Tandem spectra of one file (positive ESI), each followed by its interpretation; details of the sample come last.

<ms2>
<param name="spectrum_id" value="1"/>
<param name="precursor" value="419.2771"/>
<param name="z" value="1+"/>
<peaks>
  <p mz="419.2759" intensity="100" ion="C23H40NaO5+ (precursor)"/>
  <p mz="408.0006" intensity="2"/>
  <p mz="293.1360" intensity="3" ion="C14H22NaO5+"/>
  <p mz="215.1426" intensity="2" ion="C15H19O+"/>
  <p mz="173.1326" intensity="2" ion="C13H17+"/>
  <p mz="165.0910" intensity="2" ion="C10H13O2+"/>
  <p mz="159.1168" intensity="2" ion="C12H15+"/>
  <p mz="153.0908" intensity="13" ion="C9H13O2+"/>
  <p mz="121.1011" intensity="2" ion="C9H13+"/>
  <p mz="115.0392" intensity="3" ion="C5H7O3+"/>
</peaks>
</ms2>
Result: Ion formula probably C23H40NaO5+. Another ion of the same compound would help confirm this. Confidence 0.67. Retention time: 1173 s.

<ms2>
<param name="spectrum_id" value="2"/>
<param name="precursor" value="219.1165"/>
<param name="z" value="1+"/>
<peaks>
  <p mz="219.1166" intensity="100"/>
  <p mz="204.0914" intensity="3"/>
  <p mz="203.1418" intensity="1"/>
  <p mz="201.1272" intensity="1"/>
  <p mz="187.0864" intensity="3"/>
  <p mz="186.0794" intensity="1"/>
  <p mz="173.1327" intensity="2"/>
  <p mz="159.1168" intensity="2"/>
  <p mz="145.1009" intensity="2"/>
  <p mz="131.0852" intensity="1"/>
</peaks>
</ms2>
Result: Ion formula probably C17H15+. This spectrum alone may not be enough to confirm it. Retention time: 1173 s.

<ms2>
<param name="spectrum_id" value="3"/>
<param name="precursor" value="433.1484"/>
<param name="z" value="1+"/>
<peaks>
  <p mz="400.1509" intensity="71"/>
  <p mz="385.1275" intensity="8" ion="C21H21O7+ loss of CH4O2"/>
  <p mz="382.1411" intensity="13"/>
  <p mz="357.0964" intensity="100" ion="C19H17O7+ loss of C3H8O2"/>
  <p mz="345.0966" intensity="16" ion="C18H17O7+ loss of C4H8O2"/>
  <p mz="339.0857" intensity="9" ion="C19H15O6+ loss of C3H10O3"/>
  <p mz="329.1014" intensity="43" ion="C18H17O6+"/>
  <p mz="303.0859" intensity="47" ion="C16H15O6+"/>
  <p mz="301.1061" intensity="9" ion="C17H17O5+"/>
  <p mz="257.0804" intensity="14" ion="C15H13O4+"/>
</peaks>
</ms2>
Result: C22H25O9+; most likely C22H24O9 as [M+H]+. No structure assigned. Confidence 0.84. Retention time: 1236 s.

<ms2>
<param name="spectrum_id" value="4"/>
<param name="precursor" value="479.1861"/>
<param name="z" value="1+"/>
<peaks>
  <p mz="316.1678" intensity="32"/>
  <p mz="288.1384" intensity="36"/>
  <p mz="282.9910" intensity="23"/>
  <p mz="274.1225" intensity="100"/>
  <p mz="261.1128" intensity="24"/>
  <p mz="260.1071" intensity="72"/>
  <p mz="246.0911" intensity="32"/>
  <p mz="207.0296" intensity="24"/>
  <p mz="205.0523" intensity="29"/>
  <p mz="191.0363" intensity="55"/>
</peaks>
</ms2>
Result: Ranked ion formulas (unconfirmed): C32H23N4O+ (71% of fragment height). Retention time: 1496 s.

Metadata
Source given for the study: environmental samples
Instrument: Q Exactive
Preparation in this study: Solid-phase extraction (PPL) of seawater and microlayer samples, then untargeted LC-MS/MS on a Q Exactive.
Material: dissolved organic matter
Extract: solid-phase extraction (PPL)
Setting: seaspray mesocosm
Study: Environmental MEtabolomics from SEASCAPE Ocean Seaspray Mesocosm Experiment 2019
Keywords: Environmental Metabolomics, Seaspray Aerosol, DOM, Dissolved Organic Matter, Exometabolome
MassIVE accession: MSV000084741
